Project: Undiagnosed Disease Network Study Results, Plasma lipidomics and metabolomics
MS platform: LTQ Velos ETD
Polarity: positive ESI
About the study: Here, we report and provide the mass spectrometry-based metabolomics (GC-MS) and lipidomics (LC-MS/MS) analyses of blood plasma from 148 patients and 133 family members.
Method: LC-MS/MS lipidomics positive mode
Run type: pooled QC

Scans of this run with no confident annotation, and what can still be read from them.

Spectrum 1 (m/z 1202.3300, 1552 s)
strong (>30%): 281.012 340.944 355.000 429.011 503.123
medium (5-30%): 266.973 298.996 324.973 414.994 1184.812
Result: Reads as siloxane background ion. This scan alone may not settle the call.

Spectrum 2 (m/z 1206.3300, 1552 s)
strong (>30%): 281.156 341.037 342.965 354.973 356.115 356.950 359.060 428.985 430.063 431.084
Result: Reads as siloxane background ion. This scan alone may not settle the call.

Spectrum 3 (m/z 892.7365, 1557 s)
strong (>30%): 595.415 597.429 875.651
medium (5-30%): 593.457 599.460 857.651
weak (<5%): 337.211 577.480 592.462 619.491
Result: Tentative composition C57H98NO6+. This scan alone may not settle the call. Much of the strong signal is not assigned to this ion.

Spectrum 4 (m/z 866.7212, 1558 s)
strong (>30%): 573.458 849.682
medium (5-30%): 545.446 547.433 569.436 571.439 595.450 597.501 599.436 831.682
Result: Tentative composition C55H96NO6+.

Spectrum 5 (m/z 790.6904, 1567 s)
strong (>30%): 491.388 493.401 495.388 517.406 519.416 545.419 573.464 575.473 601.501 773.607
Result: The ion is C49H92NO6+. This scan alone may not settle the call. Much of the strong signal is not assigned to this ion.

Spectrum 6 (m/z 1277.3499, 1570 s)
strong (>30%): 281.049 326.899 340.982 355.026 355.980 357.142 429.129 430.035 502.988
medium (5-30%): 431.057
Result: Reads as siloxane background ion. This scan alone may not settle the call.

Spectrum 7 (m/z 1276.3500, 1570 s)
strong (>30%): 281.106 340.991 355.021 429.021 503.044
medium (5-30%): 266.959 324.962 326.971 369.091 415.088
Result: Reads as siloxane background ion. This scan alone may not settle the call.

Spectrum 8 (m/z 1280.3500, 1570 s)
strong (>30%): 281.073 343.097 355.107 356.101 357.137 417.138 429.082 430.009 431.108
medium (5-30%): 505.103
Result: Reads as siloxane background ion. This scan alone may not settle the call.

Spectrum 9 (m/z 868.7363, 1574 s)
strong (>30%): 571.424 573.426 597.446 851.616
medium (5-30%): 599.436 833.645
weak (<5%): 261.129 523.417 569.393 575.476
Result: The ion is C55H98NO6+. This scan alone may not settle the call. Much of the strong signal is not assigned to this ion.

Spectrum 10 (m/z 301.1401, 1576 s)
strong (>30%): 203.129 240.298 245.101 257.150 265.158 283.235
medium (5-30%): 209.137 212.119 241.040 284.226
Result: Tentative composition C16H22NaO4+. This scan alone may not settle the call.

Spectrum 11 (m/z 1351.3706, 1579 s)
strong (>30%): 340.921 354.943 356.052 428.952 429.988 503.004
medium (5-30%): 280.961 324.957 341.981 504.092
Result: Reads as siloxane background ion. This scan alone may not settle the call.

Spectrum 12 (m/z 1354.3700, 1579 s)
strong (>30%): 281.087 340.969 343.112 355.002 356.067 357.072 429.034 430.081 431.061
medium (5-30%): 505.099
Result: Reads as siloxane background ion. This scan alone may not settle the call.

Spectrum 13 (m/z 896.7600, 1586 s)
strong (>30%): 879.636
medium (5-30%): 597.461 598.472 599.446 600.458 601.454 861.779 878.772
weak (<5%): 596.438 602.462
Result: Tentative composition C57H100NO6+. The selected precursor is its M+2 isotope peak.

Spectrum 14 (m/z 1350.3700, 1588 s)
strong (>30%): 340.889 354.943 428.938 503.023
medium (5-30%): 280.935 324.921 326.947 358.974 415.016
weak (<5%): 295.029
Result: Reads as siloxane background ion. This scan alone may not settle the call.

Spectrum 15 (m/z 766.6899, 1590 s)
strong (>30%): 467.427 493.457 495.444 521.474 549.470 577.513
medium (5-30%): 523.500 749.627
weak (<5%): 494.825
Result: Tentative composition C47H92NO6+.
